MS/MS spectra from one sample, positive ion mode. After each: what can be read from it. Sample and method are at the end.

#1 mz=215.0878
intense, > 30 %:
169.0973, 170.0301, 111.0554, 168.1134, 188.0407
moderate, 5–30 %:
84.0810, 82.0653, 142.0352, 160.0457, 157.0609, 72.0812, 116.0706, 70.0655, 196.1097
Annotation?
Neutral losses: C2H7N to 170.0301. It comes off at 15 s.

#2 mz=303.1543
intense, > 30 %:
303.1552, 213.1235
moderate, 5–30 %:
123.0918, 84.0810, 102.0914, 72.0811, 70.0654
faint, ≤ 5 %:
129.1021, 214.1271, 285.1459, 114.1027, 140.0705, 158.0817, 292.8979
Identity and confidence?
Best ion formula, uncertain: C13H23N2O6+. A better scan would help confirm this. It comes off at 15 s.
Annotated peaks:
- 70.0654 C4H8N+
- 72.0811 C4H10N+
- 84.0810 C5H10N+
- 102.0914 C5H12NO+
- 123.0918 C7H11N2+
- 129.1021 C6H13N2O+
- 140.0705 C7H10NO2+
- 158.0817 C7H12NO3+
- 213.1235 C10H17N2O3+ loss of C3H6O3
- 285.1459 C13H21N2O5+ loss of H2O
- 303.1552 precursor

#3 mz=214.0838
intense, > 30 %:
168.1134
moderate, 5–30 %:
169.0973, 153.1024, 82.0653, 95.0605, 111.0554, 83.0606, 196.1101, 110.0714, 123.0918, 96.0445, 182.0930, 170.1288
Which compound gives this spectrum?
Ion formula C8H17KNO3+; adduct and structure open. This ion alone may not settle the call. Some main peaks are unassigned, so the spectrum may be mixed. It comes off at 16 s.

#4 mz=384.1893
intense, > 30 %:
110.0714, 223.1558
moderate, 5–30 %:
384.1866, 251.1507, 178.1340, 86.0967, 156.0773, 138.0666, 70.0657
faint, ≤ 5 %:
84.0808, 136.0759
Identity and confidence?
Tentatively CC(C)CC(NC(=O)C(N)Cc1cnc[nH]1)C(=O)NC(CC(=O)O)C(=O)O or a related isomer (C16H25N5O6, [M+H]+). Class: Polypeptides. It comes off at 20 s.
Structure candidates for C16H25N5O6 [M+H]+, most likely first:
- 11% CC(C)CC(NC(=O)C(N)Cc1cnc[nH]1)C(=O)NC(CC(=O)O)C(=O)O
- 6% CCC(C)C(NC(=O)C(N)Cc1cnc[nH]1)C(=O)NC(CC(=O)O)C(=O)O
- 83% other
Annotated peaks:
- 70.0657 C4H8N+
- 84.0808 C5H10N+
- 86.0967 C5H12N+
- 110.0714 C5H8N3+
- 136.0759 C8H10NO+
- 138.0666 C6H8N3O+
- 156.0773 C6H10N3O2+
- 178.1340 C10H16N3+
- 223.1558 C11H19N4O+
- 384.1866 precursor

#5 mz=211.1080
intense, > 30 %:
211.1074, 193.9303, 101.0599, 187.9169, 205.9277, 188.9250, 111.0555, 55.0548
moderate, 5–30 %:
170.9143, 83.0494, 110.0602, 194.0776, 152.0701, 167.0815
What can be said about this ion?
Ion C10H15N2O3+, likely [M+H]+ of C10H14N2O3; structure open. It comes off at 23 s.

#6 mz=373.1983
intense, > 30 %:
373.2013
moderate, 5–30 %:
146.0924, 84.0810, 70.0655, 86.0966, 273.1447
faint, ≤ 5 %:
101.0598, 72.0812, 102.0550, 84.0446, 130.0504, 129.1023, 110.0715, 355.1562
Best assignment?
Candidate ion formulas, none certain: C18H25N6O3+ (score 0.10, explains 86%). Fragments with one fitting formula: 146.0924 C5H12N3O2+, 130.0504 C5H8NO3+, 102.0550 C4H8NO2+, 86.0966 C5H12N+, 84.0810 C5H10N+, 84.0446 C4H6NO+, 72.0812 C4H10N+, 70.0655 C4H8N+. It comes off at 28 s.

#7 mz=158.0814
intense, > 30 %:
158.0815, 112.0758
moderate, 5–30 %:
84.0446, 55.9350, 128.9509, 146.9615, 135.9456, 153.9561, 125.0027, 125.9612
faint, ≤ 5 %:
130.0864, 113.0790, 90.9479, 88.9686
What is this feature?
Likely N-acetylproline, CC(=O)N1CCCC1C(=O)O (C7H11NO3, [M+H]+). It comes off at 32 s.
Structure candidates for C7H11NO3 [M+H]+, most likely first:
- 74% N-acetylproline, CC(=O)N1CCCC1C(=O)O
- 26% other
Annotated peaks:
- 84.0446 C4H6NO+ loss of C3H6O2
- 112.0758 C6H10NO+ loss of CH2O2
- 130.0864 C6H12NO2+ loss of CO
- 158.0815 precursor

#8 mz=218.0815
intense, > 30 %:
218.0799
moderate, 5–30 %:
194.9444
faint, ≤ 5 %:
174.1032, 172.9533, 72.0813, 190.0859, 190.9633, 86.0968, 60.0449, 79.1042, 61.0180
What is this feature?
Neutral losses: CO to 190.0859. Fragments with one fitting formula: 60.0449 C2H6NO+. It comes off at 37 s.

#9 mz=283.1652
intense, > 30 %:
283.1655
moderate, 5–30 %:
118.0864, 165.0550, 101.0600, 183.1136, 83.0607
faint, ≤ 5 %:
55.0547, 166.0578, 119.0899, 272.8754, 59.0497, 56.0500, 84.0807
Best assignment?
Candidate ion formulas, none certain: C14H23N2O4+ (score 0.86, explains 87%). The first would be C14H22N2O4 as [M+H]+. Under C14H23N2O4+: fragments: 183.1136 C9H15N2O2+, 165.0550 C9H9O3+, 118.0864 C5H12NO2+, 101.0600 C5H9O2+, 84.0807 C5H10N+, 83.0607 C4H7N2+, 59.0497 C3H7O+, 56.0500 C3H6N+, 55.0547 C4H7+. It comes off at 59 s.

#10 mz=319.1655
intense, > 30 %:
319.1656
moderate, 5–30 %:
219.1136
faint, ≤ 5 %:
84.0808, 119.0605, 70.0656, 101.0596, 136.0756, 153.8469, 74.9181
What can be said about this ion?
Best ion formula, uncertain: C17H23N2O4+. The call may need more than this one scan. It comes off at 131 s.
Annotated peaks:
- 70.0656 C4H8N+
- 84.0808 C5H10N+
- 101.0596 C5H9O2+
- 119.0605 C7H7N2+
- 136.0756 C8H10NO+
- 219.1136 C12H15N2O2+
- 319.1656 precursor

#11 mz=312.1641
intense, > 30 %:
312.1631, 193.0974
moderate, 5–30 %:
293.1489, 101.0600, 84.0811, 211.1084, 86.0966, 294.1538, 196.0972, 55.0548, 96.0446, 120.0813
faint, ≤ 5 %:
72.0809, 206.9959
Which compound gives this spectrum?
Fragments with one fitting formula: 120.0813 C8H10N+, 86.0966 C5H12N+, 84.0811 C5H10N+, 72.0809 C4H10N+, 55.0548 C4H7+. It comes off at 138 s.

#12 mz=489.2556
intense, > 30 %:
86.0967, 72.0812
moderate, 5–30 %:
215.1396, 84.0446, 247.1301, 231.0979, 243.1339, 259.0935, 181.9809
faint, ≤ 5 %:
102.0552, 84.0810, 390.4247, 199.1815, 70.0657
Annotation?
Ion C21H37N4O9+, likely [M+H]+ of C21H36N4O9; structure open. A better scan would help confirm this. It comes off at 145 s.
Annotated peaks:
- 70.0657 C4H8N+
- 72.0812 C4H10N+
- 84.0446 C4H6NO+
- 84.0810 C5H10N+
- 86.0967 C5H12N+
- 102.0552 C4H8NO2+
- 199.1815 C11H23N2O+
- 215.1396 C10H19N2O3+
- 231.0979 C9H15N2O5+
- 243.1339 C11H19N2O4+
- 247.1301 C10H19N2O5+
- 259.0935 C10H15N2O6+

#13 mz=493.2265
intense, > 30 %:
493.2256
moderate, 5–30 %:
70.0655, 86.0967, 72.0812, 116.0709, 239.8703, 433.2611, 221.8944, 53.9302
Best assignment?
Fragments with one fitting formula: 116.0709 C5H10NO2+, 86.0967 C5H12N+, 72.0812 C4H10N+, 70.0655 C4H8N+. It comes off at 155 s.

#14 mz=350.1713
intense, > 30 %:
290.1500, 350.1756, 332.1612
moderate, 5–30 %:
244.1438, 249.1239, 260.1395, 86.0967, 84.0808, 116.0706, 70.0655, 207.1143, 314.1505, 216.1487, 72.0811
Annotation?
Candidate ion formulas, none certain: C17H24N3O5+ (score 0.83, explains 100%). The first would be C17H23N3O5 as [M+H]+. Under C17H24N3O5+: peaks explained: 332.1612 C17H22N3O4+, 314.1505 C17H20N3O3+, 290.1500 C15H20N3O3+, 260.1395 C14H18N3O2+, 249.1239 C13H17N2O3+, 244.1438 C14H18N3O+, 216.1487 C13H18N3+, 207.1143 C11H15N2O2+, 116.0706 C5H10NO2+, 86.0967 C5H12N+, 84.0808 C5H10N+, 72.0811 C4H10N+, 70.0655 C4H8N+. Neutral losses: H2O to 332.1612, C2H4O2 to 290.1500. It comes off at 156 s.

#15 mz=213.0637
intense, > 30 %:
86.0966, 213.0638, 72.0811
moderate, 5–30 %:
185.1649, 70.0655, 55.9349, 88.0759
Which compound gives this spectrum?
Candidate ion formulas, none certain: C5H14N2O5P+ (score 0.10, explains 58%); C6H14ClN2O4+ (score 0.10, explains 58%). Fragments with one fitting formula: 88.0759 C4H10NO+, 72.0811 C4H10N+, 70.0655 C4H8N+. It comes off at 172 s.

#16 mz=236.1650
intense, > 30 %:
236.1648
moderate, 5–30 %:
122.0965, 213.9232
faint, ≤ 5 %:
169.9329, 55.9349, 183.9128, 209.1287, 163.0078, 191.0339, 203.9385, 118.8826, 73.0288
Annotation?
Fragments with one fitting formula: 122.0965 C8H12N+, 73.0288 C3H5O2+. It comes off at 174 s.

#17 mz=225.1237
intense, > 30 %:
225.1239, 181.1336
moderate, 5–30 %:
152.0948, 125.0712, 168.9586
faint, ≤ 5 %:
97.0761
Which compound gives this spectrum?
Ion C11H17N2O3+, likely [M+H]+ of C11H16N2O3; structure open. It comes off at 178 s.
Annotated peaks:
- 97.0761 C5H9N2+
- 125.0712 C6H9N2O+
- 152.0948 C8H12N2O+•
- 181.1336 C10H17N2O+ loss of CO2
- 225.1239 precursor

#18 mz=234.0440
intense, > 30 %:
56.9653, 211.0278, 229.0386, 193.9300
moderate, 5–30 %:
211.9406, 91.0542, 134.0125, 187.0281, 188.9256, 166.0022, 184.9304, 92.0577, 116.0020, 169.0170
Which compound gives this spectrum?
Likely calcium adduct ion: CaC10H12NO3+. It comes off at 181 s.

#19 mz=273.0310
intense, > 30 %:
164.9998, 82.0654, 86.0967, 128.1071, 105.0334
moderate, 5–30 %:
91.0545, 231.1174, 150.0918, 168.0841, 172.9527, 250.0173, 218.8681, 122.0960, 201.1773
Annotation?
Fragments with one fitting formula: 91.0545 C7H7+, 82.0654 C5H8N+. It comes off at 182 s.

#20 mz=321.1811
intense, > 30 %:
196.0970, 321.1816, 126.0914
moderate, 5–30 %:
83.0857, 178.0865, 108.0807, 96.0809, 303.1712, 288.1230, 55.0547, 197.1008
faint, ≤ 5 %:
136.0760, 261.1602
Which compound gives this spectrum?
Best ion formula, uncertain: C17H25N2O4+. It comes off at 188 s.
Annotated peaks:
- 55.0547 C4H7+
- 83.0857 C6H11+
- 96.0809 C6H10N+
- 108.0807 C7H10N+
- 126.0914 C7H12NO+
- 136.0760 C8H10NO+
- 178.0865 C10H12NO2+
- 196.0970 C10H14NO3+
- 261.1602 C15H21N2O2+ loss of C2H4O2
- 303.1712 C17H23N2O3+ loss of H2O
- 321.1816 precursor

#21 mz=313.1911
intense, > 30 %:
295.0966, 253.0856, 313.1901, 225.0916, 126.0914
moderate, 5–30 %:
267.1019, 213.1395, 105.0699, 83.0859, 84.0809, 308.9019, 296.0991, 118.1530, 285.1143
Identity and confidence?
Fragments with one fitting formula: 105.0699 C8H9+, 84.0809 C5H10N+, 83.0859 C6H11+. It comes off at 202 s.

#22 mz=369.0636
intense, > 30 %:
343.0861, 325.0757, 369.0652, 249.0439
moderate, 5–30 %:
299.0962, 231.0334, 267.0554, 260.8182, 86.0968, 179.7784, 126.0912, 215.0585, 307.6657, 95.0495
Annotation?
Likely metal adduct ion. It comes off at 205 s.

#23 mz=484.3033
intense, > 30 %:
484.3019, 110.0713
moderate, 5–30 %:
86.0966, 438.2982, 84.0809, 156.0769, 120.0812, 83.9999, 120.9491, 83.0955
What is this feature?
Candidate ion formulas, none certain: C24H42N3O7+ (score 0.09, explains 75%). Neutral losses: CH2O2 to 438.2982. Fragments with one fitting formula: 120.0812 C8H10N+, 86.0966 C5H12N+, 84.0809 C5H10N+. It comes off at 208 s.

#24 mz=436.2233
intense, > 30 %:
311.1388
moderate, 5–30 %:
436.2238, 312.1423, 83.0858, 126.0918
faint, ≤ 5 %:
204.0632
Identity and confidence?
Fragments with one fitting formula: 126.0918 C7H12NO+, 83.0858 C6H11+. It comes off at 215 s.

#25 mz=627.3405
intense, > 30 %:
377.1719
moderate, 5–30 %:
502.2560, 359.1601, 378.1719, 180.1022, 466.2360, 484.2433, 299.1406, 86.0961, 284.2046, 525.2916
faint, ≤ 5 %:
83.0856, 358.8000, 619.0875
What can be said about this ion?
Best ion formula, uncertain: C33H47N4O8+. It comes off at 222 s.
Annotated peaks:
- 83.0856 C6H11+
- 86.0961 C5H12N+
- 180.1022 C10H14NO2+
- 299.1406 C17H19N2O3+
- 359.1601 C19H23N2O5+
- 377.1719 C19H25N2O6+
- 378.1719 C23H24NO4+
- 484.2433 C26H34N3O6+
- 502.2560 C26H36N3O7+
- 525.2916 C25H41N4O8+

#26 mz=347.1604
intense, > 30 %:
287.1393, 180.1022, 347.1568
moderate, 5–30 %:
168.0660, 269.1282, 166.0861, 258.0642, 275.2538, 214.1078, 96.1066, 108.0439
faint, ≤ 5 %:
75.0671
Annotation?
Candidate ion formulas, none certain: C18H23N2O5+ (score 0.80, explains 89%). The first would be C18H22N2O5 as [M+H]+. Under C18H23N2O5+: fragments: 287.1393 C16H19N2O3+, 269.1282 C16H17N2O2+, 214.1078 C10H16NO4+, 180.1022 C10H14NO2+, 168.0660 C8H10NO3+, 166.0861 C9H12NO2+, 108.0439 C6H6NO+. Neutral losses: C2H4O2 to 287.1393. It comes off at 223 s.

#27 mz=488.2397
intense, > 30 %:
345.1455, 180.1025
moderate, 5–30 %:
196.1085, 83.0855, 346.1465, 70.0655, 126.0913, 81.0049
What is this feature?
Best ion formula, uncertain: C25H34N3O7+. It comes off at 225 s.
Annotated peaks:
- 70.0655 C4H8N+
- 83.0855 C6H11+
- 126.0913 C7H12NO+
- 180.1025 C10H14NO2+
- 196.1085 C9H14N3O2+
- 345.1455 C18H21N2O5+

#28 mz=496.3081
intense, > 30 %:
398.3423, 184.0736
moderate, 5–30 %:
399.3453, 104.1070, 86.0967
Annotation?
Fragments with one fitting formula: 104.1070 C5H14NO+, 86.0967 C5H12N+. It comes off at 225 s.

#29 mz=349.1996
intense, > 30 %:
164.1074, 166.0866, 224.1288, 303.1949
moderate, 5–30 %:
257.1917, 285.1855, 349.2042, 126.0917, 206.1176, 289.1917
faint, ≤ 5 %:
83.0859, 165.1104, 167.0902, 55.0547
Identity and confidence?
Best ion formula, uncertain: C20H29O5+. Some main peaks are unassigned, so the spectrum may be mixed. It comes off at 234 s.

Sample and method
Organism: Homo sapiens
Acquired on: Q Exactive
Preparation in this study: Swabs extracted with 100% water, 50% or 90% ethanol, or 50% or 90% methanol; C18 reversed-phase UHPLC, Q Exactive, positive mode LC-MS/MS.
Sample metadata: material: feces; method: C18 RP-UHPLC Q Exactive positive
Data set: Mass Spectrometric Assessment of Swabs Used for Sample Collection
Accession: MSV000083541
